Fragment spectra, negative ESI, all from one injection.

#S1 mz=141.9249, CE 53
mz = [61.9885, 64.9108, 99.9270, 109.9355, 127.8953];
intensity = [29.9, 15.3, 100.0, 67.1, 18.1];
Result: Reads as inorganic or metal-containing ion. A better scan would help confirm this. Elutes at 70 s.

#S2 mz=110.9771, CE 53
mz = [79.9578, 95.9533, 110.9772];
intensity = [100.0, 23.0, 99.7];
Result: Reads as inorganic or metal-containing ion. Elutes at 70 s.

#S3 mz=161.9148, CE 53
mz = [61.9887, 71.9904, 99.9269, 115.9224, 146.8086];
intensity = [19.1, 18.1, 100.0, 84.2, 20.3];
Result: Reads as inorganic or metal-containing ion. Elutes at 71 s.

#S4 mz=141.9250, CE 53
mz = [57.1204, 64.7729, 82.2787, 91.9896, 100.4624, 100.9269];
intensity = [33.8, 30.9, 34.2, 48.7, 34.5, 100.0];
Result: Reads as inorganic or metal-containing ion. A better scan would help confirm this. Elutes at 74 s.

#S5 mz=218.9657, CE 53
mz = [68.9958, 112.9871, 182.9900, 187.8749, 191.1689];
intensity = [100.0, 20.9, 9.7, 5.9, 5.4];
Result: Tentatively 1,1,1,3,3,3-hexafluoropropane-2,2-diol, OC(O)(C(F)(F)F)C(F)(F)F or a related isomer (C3H2F6O2, [M+Cl]-). Elutes at 77 s.
Annotated peaks: 68.9958 CF3-
Structure candidates for C3H2F6O2 [M+Cl]-, most likely first: 1,1,1,3,3,3-hexafluoropropane-2,2-diol, OC(O)(C(F)(F)F)C(F)(F)F 0.47 | other 0.53

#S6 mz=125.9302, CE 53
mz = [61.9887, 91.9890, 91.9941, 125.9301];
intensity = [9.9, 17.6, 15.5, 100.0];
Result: Reads as inorganic or metal-containing ion. A better scan would help confirm this. Elutes at 77 s.

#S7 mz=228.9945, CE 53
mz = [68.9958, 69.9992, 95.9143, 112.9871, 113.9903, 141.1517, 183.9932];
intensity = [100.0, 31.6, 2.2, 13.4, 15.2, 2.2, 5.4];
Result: Ion formula C4H3F6O4-; adduct and structure open. Likely class: Organooxygen compounds. A better scan would help confirm this. Elutes at 80 s.
Annotated peaks: 68.9958 CF3-

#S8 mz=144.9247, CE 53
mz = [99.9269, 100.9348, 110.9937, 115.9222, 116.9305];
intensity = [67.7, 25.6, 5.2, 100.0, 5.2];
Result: Reads as inorganic or metal-containing ion. Elutes at 84 s.

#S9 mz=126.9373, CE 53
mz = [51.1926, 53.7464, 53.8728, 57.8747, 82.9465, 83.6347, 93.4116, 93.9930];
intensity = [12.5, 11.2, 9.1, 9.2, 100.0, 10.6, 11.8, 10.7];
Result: Reads as inorganic or metal-containing ion. A better scan would help confirm this. Elutes at 84 s.

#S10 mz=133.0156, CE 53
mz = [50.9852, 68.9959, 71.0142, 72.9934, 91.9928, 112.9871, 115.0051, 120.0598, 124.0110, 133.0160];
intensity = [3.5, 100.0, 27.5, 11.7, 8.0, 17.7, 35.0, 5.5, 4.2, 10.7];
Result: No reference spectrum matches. Formula: undetermined. Losses from the precursor: H2O to 115.0051. The spectrum may be mixed. Elutes at 86 s.

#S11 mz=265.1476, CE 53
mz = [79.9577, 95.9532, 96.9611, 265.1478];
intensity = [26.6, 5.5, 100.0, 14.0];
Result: Tentative composition C12H25O4S-. Likely class: Organic sulfuric acids and derivatives. A better scan would help confirm this. Elutes at 87 s.
Annotated peaks: 96.9611 HO4S- | 265.1478 C12H25O4S- (precursor)
Structure candidates for C12H26O4S [M-H]-, most likely first: Dodecyl sulfate, CCCCCCCCCCCCOS(=O)(=O)O 0.19 | other 0.81

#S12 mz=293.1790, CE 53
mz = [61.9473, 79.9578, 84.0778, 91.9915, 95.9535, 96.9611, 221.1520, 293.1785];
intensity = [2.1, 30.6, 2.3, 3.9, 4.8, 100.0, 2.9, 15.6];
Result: Tentative composition C14H29O4S-. This ion alone may not settle the call. Elutes at 87 s.
Annotated peaks: 96.9611 HO4S- | 293.1785 C14H29O4S- (precursor)

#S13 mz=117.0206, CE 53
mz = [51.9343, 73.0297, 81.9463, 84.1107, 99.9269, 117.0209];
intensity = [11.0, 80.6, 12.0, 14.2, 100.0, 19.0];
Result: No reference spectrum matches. Formula: undetermined. Losses from the precursor: CO2 to 73.0297. Elutes at 90 s.

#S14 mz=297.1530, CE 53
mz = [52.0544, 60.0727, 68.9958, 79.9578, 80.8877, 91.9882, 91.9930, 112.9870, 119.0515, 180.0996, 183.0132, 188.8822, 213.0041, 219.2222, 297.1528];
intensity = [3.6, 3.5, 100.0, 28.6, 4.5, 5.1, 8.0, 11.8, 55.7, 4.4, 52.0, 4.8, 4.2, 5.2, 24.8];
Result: Tentative composition C16H25O3S-. Elutes at 91 s.

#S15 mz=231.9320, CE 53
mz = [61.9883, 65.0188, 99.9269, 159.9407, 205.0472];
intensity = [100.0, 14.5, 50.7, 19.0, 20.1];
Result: Reads as inorganic or metal-containing ion. A better scan would help confirm this. Elutes at 94 s.

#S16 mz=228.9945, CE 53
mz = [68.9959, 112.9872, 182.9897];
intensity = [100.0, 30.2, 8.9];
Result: Tentative composition C4H3F6O4-. Elutes at 96 s.
Annotated peaks: 68.9959 CF3- | 182.9897 C3HF6O2- loss of CH2O2

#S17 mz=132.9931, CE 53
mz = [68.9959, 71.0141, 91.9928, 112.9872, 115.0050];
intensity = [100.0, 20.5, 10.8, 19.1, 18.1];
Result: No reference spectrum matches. Formula: undetermined. The spectrum may be mixed. Elutes at 100 s.

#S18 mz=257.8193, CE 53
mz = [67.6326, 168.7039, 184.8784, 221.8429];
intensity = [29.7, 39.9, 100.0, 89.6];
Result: Reads as inorganic or metal-containing ion. A better scan would help confirm this. Elutes at 100 s.

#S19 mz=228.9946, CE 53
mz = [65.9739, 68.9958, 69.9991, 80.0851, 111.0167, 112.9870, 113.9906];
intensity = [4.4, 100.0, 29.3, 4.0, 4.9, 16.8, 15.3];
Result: Ion formula C4H3F6O4-; adduct and structure open. Likely class: Organooxygen compounds. A better scan would help confirm this. Elutes at 103 s.
Annotated peaks: 68.9958 CF3-

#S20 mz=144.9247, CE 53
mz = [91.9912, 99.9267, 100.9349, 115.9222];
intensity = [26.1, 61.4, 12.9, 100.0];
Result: Reads as inorganic or metal-containing ion. Elutes at 110 s.

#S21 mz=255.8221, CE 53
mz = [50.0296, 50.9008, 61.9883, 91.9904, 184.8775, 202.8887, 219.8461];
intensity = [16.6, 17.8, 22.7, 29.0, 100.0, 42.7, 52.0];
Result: Reads as inorganic or metal-containing ion. Elutes at 110 s.

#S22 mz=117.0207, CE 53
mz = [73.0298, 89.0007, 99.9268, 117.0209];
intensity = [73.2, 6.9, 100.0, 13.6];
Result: Reads as inorganic or metal-containing ion. A better scan would help confirm this. Elutes at 113 s.

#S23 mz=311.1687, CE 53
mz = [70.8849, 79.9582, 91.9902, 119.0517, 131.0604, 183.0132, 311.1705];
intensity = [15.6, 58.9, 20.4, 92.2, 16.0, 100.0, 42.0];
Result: [M-H]- of C17H28O3S; probably C11-LAS, CCCCCCC(CCCC)c1ccc(S(=O)(=O)O)cc1 or a near isomer. Likely class: Benzene and substituted derivatives. Elutes at 116 s.
Annotated peaks: 183.0132 C8H7O3S- | 311.1705 C17H27O3S- (precursor)
Structure candidates for C17H28O3S [M-H]-, most likely first: 4-undecan-3-ylbenzenesulfonic acid, CCCCCCCCC(CC)c1ccc(S(=O)(=O)O)cc1 0.10 | C11-LAS, CCCCCCC(CCCC)c1ccc(S(=O)(=O)O)cc1 0.07 | 4-undecan-6-ylbenzenesulfonic acid, CCCCCC(CCCCC)c1ccc(S(=O)(=O)O)cc1 0.05 | 4-undecan-2-ylbenzenesulfonic acid, CCCCCCCCCC(C)c1ccc(S(=O)(=O)O)cc1 0.04 | other 0.74

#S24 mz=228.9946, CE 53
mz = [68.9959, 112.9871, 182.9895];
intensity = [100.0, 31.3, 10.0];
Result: Ion formula C4H3F6O4-; adduct and structure open. Likely class: Organooxygen compounds. Elutes at 119 s.
Annotated peaks: 68.9959 CF3- | 182.9895 C3HF6O2- loss of CH2O2

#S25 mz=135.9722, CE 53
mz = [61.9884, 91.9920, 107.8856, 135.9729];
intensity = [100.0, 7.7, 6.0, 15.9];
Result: Reads as inorganic or metal-containing ion. A better scan would help confirm this. The spectrum may be mixed. Elutes at 120 s.

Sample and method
Instrument: Thermo Q Exactive Orbitrap
This injection: run type: blank
Study: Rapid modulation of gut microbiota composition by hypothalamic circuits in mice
